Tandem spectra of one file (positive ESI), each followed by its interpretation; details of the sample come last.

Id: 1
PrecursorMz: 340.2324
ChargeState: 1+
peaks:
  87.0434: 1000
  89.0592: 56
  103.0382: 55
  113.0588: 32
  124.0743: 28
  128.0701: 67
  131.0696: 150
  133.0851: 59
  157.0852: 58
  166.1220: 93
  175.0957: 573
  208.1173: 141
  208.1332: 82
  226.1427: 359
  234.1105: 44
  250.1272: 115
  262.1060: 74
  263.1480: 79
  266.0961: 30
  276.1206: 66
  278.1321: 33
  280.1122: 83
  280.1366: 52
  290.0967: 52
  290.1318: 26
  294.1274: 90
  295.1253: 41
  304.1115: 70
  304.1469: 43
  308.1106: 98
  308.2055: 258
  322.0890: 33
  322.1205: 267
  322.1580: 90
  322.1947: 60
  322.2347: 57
Tentative composition C15H34NO7+. This scan alone may not settle the call. (p = 0.75). RT 3.6 min.
Peak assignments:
87.0434 = C4H7O2+
89.0592 = C4H9O2+
103.0382 = C4H7O3+
131.0696 = C6H11O3+
133.0851 = C6H13O3+
157.0852 = C8H13O3+
166.1220 = C10H16NO+
175.0957 = C8H15O4+
208.1173 = C8H18NO5+
226.1427 = C12H20NO3+
263.1480 = C12H23O6+ loss of C3H11NO
308.2055 = C14H30NO6+ loss of CH4O

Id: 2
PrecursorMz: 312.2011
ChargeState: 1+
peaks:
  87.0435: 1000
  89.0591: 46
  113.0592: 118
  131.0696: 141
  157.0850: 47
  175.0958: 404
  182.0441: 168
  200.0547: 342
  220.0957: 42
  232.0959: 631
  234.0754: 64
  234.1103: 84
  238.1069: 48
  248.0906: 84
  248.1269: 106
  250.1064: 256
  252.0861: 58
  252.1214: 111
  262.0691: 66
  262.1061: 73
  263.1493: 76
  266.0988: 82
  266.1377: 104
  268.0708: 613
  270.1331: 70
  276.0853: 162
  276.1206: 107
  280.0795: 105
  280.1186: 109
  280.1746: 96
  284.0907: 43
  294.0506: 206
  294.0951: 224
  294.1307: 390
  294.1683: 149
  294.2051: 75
The ion is C13H30NO7+. This scan alone may not settle the call. RT 3.6 min.

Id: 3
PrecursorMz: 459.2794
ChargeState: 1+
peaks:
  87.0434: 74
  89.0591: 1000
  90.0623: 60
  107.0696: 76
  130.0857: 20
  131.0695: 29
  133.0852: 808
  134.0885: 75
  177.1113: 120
Tentatively decaethylene glycol, OCCOCCOCCOCCOCCOCCOCCOCCOCCOCCO (C20H42O11, [M+H]+). Class: Organooxygen compounds. (p = 0.70). RT 3.7 min.
Chance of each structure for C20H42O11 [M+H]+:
decaethylene glycol, OCCOCCOCCOCCOCCOCCOCCOCCOCCOCCO: 70%
not listed: 30%
Peak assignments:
87.0434 = C4H7O2+
89.0591 = C4H9O2+
107.0696 = C4H11O3+
133.0852 = C6H13O3+
177.1113 = C8H17O4+

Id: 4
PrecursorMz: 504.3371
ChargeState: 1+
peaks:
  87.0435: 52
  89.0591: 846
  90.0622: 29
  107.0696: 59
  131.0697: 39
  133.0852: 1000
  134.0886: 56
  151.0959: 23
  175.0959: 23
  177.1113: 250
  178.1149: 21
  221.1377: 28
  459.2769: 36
Tentatively CCOCCOCCOCCOCCOCCOCCOCCOCCOCCOCCO (C22H46O11, [M+NH4]+). Class: Organooxygen compounds. (p = 0.64). RT 3.7 min.
Chance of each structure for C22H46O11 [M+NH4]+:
CCOCCOCCOCCOCCOCCOCCOCCOCCOCCOCCO: 64%
OCCOCCOCCOCCOCCCCOCCOCCOCCOCCOCCO: 3%
not listed: 33%
Peak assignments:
87.0435 = C4H7O2+
89.0591 = C4H9O2+
107.0696 = C4H11O3+
133.0852 = C6H13O3+
177.1113 = C8H17O4+

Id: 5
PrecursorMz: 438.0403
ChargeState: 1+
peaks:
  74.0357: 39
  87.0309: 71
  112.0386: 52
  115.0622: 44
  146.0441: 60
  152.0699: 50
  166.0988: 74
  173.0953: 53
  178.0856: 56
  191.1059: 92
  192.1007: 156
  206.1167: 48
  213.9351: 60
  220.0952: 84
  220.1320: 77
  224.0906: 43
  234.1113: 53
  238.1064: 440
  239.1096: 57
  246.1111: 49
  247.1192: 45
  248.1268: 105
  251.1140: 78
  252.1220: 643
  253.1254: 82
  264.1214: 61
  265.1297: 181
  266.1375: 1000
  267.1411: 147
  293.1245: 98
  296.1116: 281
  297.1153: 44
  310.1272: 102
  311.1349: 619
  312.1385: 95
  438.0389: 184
By mass alone: 146.0441 C5H8NO4+, 112.0386 C5H6NO2+. No confident formula. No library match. RT 3.7 min.

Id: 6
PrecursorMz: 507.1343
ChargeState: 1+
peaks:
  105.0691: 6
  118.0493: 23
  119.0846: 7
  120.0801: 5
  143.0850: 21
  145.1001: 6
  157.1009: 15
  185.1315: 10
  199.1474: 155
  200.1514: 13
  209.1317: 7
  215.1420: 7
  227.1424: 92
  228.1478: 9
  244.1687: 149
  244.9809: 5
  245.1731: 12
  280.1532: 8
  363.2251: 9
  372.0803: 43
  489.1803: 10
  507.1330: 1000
By mass alone: 157.1009 C12H13+, 143.0850 C11H11+, 118.0493 C4H8NO3+. Formula candidates: C17H29N2NaO12P+ 0.08. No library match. RT 4.0 min.

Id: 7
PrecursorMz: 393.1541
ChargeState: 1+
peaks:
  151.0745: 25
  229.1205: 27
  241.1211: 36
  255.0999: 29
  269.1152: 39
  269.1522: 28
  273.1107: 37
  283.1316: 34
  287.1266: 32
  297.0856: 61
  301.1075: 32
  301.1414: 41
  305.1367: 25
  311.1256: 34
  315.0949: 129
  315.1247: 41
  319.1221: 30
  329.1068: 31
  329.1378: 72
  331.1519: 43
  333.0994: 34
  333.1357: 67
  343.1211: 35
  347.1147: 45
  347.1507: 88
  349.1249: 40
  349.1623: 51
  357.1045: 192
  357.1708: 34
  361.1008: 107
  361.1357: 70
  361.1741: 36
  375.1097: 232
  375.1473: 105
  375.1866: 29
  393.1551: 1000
Losses from the precursor: CO2 to 349.1623, CH2O2 + H2O to 329.1378. No confident formula. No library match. RT 4.3 min.

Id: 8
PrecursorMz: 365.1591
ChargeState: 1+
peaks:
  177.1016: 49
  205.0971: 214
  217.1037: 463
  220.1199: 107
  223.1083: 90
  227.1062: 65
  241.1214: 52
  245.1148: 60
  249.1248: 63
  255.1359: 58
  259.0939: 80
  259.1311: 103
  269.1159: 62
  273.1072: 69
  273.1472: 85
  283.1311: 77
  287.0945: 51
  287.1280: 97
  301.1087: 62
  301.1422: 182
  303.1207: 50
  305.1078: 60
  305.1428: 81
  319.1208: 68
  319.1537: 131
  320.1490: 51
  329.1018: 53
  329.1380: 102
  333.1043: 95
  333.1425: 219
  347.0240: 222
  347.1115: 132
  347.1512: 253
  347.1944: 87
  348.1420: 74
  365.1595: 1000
C19H25O7+; most likely C19H24O7 as [M+H]+. No structure assigned. RT 4.4 min.

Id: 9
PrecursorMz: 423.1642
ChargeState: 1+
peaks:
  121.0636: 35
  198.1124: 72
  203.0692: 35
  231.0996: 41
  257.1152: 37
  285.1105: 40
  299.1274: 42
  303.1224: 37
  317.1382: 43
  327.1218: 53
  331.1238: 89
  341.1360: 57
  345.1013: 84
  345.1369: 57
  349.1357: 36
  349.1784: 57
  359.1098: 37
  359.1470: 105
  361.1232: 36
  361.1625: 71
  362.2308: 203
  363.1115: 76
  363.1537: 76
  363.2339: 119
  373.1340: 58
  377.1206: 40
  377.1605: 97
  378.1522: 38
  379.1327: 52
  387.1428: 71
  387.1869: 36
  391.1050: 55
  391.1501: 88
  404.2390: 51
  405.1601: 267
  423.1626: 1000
Tentative composition C21H27O9+. RT 4.4 min.

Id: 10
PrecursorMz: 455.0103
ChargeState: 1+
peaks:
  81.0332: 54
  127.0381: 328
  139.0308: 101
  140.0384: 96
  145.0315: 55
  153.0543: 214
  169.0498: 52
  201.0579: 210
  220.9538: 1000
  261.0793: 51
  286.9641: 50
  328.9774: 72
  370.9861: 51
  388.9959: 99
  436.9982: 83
By mass alone: 169.0498 C9H5N4+, 153.0543 C8H9O3+, 127.0381 C6H7O3+, 81.0332 C5H5O+. No confident formula. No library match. RT 4.6 min.

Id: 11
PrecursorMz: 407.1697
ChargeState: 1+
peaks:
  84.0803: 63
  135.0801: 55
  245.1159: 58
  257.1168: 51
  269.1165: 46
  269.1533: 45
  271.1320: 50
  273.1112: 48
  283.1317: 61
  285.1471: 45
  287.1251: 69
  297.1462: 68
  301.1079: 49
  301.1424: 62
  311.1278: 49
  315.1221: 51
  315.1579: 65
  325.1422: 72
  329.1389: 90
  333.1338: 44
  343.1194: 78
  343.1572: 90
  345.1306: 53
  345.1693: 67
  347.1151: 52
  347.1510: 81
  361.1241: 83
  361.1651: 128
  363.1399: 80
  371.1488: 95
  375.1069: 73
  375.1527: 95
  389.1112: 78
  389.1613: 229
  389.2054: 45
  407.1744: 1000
Losses from the precursor: C6H10O5 to 245.1159. By mass alone: 135.0801 C9H11O+, 84.0803 C5H10N+. No confident formula. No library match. RT 4.6 min.

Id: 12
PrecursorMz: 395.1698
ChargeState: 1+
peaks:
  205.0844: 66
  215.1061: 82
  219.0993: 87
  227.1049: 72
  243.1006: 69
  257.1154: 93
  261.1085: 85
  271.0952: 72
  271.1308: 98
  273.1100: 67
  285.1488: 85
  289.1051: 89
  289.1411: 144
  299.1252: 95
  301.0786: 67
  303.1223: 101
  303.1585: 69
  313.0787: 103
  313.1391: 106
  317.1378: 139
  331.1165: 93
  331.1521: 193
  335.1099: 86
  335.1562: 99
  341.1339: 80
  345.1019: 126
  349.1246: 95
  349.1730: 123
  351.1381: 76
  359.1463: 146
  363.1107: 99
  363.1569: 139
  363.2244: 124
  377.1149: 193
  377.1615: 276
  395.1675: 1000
C20H27O8+; most likely C20H26O8 as [M+H]+. No structure assigned. RT 4.6 min.

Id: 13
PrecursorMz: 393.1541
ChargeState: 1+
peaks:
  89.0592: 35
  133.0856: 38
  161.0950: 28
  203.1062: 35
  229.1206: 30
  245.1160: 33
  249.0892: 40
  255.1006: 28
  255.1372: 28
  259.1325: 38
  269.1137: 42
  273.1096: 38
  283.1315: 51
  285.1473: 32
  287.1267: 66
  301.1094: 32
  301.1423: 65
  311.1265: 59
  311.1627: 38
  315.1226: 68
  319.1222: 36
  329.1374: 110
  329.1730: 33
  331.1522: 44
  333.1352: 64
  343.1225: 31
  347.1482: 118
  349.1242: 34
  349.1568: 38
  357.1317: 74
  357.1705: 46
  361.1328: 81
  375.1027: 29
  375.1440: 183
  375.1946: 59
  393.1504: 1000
C20H25O8+; most likely C20H24O8 as [M+H]+. No structure assigned. (p = 0.85). RT 4.6 min.
Peak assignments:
89.0592 = C4H9O2+
133.0856 = C6H13O3+
161.0950 = C11H13O+
203.1062 = C13H15O2+
229.1206 = C15H17O2+
245.1160 = C15H17O3+
249.0892 = C17H13O2+
255.1006 = C16H15O3+
255.1372 = C17H19O2+
259.1325 = C16H19O3+
273.1096 = C16H17O4+
283.1315 = C18H19O3+
285.1473 = C18H21O3+
287.1267 = C17H19O4+
301.1423 = C18H21O4+ loss of C2H4O4
311.1265 = C19H19O4+ loss of CH6O4
329.1374 = C19H21O5+ loss of CH2O2 + H2O
331.1522 = C19H23O5+ loss of CH2O3
347.1482 = C19H23O6+ loss of CH2O2
357.1317 = C20H21O6+ loss of 2 H2O
393.1504 = precursor

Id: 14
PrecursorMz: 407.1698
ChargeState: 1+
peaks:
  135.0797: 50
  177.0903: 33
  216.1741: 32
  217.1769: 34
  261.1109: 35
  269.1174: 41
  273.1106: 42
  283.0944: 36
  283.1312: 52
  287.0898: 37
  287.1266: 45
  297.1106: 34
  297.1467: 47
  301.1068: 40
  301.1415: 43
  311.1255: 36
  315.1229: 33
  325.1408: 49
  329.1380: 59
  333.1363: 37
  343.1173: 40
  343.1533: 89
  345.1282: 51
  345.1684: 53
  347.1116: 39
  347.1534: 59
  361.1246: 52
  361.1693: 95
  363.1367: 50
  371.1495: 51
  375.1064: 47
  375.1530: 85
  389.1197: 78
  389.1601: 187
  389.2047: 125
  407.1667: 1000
Tentative composition C21H27O8+. This scan alone may not settle the call. RT 4.6 min.

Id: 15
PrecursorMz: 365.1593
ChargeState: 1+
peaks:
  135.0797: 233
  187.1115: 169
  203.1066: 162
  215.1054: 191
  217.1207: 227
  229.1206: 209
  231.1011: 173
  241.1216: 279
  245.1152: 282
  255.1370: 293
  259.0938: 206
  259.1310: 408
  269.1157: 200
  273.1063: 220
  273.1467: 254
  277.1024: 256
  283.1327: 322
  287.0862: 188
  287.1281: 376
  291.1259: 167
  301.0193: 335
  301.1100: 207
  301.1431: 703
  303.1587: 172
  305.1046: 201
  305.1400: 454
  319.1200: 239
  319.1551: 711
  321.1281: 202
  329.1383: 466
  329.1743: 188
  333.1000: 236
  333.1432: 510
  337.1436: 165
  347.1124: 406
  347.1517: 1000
Losses from the precursor: CH2O2 + H2O to 301.1431, C6H10O5 to 203.1066. By mass alone: 135.0797 C9H11O+. No confident formula. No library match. RT 4.6 min.

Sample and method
Source given for the study: environmental samples
Mass spectrometer: LTQ Orbitrap Elite
Preparation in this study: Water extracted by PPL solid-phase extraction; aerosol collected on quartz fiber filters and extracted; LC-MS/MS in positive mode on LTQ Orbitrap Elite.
Setting: pier ocean water
Latitude and longitude as deposited: 32.58 N, 117.14 W
Site: Imperial Beach
Material: seawater or river water
Extract: PPL solid-phase extraction
Method: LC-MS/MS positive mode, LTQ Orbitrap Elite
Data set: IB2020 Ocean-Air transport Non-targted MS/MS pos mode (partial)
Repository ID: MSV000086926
